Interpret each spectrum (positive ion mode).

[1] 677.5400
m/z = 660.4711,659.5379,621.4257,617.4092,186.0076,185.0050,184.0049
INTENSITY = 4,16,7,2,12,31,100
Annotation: Ion formula probably C43H74NaO4+. This ion alone may not settle the call. Much of the strong signal is not assigned to this ion. It comes off at 32.1 min.

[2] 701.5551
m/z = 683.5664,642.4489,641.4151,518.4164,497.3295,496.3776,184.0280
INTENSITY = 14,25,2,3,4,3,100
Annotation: Ion formula probably C39H78N2O6P+. This scan alone may not settle the call. It comes off at 32.6 min.

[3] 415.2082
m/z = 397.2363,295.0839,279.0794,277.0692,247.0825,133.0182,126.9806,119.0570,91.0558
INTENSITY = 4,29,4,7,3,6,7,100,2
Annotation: Ion formula probably C24H31O6+. This scan alone may not settle the call. Much of the strong signal is not assigned to this ion. It comes off at 32.0 min.

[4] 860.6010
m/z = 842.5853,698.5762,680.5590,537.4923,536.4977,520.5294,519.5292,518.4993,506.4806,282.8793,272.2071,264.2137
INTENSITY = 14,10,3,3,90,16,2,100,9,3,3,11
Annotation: Ion formula probably C46H86NO13+. It comes off at 32.2 min.

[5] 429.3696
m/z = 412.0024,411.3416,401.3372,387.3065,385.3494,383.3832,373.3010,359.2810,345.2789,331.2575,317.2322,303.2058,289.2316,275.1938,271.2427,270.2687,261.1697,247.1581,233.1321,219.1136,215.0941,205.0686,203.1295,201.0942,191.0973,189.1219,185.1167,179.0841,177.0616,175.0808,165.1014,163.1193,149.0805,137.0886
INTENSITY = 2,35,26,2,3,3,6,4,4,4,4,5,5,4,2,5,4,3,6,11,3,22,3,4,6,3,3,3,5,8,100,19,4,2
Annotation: Ion formula probably C29H49O2+. This scan alone may not settle the call. Much of the strong signal is not assigned to this ion. It comes off at 32.6 min.

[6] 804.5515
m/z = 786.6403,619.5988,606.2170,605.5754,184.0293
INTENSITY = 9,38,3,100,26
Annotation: Ion formula probably C46H79NO8P+. This scan alone may not settle the call. It comes off at 32.4 min.

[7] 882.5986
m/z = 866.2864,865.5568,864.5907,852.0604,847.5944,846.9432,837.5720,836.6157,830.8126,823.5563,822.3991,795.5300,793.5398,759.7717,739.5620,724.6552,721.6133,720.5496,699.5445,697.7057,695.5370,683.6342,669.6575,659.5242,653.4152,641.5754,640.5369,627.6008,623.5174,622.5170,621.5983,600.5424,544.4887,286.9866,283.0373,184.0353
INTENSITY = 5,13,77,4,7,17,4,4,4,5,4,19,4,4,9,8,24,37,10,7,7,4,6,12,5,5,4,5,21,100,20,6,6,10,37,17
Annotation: Precursor loses H2O to 864.5907, C6H10O5 to 720.5496. No confident formula. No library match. It comes off at 32.2 min.

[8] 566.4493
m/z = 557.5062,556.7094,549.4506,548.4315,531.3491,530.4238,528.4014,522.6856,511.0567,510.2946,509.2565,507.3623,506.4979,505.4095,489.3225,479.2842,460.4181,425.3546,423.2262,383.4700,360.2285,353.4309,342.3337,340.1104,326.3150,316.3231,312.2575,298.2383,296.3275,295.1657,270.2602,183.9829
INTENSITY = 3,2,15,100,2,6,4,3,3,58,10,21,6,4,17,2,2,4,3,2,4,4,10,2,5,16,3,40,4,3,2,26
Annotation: Ion formula C30H65NO6P+; adduct and structure open. This scan alone may not settle the call. It comes off at 32.2 min.

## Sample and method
Species: Homo sapiens
Mass spectrometer: LTQ Orbitrap Velos
Preparation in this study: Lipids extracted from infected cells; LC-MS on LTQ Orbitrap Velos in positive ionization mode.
Strain: 2B4
Time: 72 h post-infection
Dose: MOI 5
Method: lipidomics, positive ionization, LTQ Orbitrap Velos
Treatment: mock infection
Material: cells
Title: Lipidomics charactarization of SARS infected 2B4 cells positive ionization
